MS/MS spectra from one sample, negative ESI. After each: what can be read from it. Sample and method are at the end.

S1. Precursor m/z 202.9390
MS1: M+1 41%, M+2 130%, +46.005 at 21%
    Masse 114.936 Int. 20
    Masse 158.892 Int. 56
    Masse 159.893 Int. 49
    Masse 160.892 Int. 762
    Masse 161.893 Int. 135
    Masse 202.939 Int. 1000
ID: Reads as inorganic or metal-containing ion. Confidence 0.80. Elutes at 2290 s. CE 21.5.

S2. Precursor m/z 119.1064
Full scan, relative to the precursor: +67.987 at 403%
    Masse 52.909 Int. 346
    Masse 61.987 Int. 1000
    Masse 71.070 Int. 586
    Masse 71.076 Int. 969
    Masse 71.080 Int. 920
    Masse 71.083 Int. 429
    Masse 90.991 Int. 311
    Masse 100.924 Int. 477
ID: Reads as inorganic or metal-containing ion. This scan alone may not settle the call. Confidence 0.78. Elutes at 2291 s. CE 21.5.

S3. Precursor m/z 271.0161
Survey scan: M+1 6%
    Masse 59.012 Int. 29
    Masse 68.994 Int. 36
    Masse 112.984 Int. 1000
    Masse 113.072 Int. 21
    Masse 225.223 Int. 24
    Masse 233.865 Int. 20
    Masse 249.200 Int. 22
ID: Reads as inorganic or metal-containing ion. This scan alone may not settle the call. Confidence 0.78. Elutes at 2291 s. CE 21.5.

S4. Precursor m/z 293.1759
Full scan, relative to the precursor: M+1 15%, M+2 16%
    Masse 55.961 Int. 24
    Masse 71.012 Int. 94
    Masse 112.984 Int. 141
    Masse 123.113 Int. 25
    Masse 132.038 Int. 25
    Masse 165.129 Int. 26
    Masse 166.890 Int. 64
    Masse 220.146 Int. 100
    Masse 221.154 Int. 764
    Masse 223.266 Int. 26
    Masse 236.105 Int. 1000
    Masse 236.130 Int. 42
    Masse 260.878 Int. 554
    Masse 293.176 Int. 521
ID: C17H25O4-; most likely C17H26O4 as [M-H]-. No structure assigned. This scan alone may not settle the call. Confidence 0.86. Elutes at 2291 s. CE 21.5.
Assigned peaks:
- 220.146 = C14H20O2-•
- 221.154 = C14H21O2- (C3H4O2 lost)
- 236.105 = C13H16O4-•
- 293.176 = C17H25O4- (precursor)

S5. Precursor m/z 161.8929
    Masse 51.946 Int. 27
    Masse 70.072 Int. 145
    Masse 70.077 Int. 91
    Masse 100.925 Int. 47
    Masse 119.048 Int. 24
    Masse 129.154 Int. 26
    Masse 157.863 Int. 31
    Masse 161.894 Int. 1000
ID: Reads as inorganic or metal-containing ion. This scan alone may not settle the call. Confidence 0.78. The spectrum may be mixed. Elutes at 2292 s. CE 21.5.

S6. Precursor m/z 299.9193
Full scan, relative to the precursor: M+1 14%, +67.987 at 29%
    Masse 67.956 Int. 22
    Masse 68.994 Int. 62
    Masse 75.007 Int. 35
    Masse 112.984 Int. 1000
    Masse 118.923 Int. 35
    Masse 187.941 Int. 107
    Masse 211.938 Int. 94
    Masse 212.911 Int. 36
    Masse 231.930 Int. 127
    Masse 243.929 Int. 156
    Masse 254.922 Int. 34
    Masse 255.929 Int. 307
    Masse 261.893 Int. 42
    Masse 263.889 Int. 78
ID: Reads as inorganic or metal-containing ion. Confidence 0.80. Elutes at 2293 s. CE 21.5.

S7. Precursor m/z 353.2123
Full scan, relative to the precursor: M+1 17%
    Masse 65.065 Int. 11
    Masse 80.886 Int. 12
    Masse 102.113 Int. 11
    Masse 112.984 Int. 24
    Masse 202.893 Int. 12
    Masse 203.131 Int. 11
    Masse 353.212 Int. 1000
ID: Best ion formula, uncertain: C23H29O3-. This scan alone may not settle the call. Elutes at 2293 s. CE 21.5.

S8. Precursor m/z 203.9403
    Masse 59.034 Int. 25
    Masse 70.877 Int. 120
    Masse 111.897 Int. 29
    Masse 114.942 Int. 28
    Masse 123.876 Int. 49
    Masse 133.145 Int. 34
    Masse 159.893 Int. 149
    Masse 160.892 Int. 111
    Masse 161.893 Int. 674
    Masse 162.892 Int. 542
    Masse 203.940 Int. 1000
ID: Reads as inorganic or metal-containing ion. Confidence 0.80. Elutes at 2294 s. CE 21.5.

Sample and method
Sample origin: Solanum lycopersicum
Mass spectrometer: Thermo Q Exactive Plus Orbitrap
This injection: strain: Moneymaker; material: roots; method: C30 reversed phase, negative mode; treatment: control (no waterlogging); extract: isopropanol/chloroform/methanol lipid extraction; chromatography: Reversed phase; Thermo Accucore C30 (150 x 2.1mm,2.6um)
Study: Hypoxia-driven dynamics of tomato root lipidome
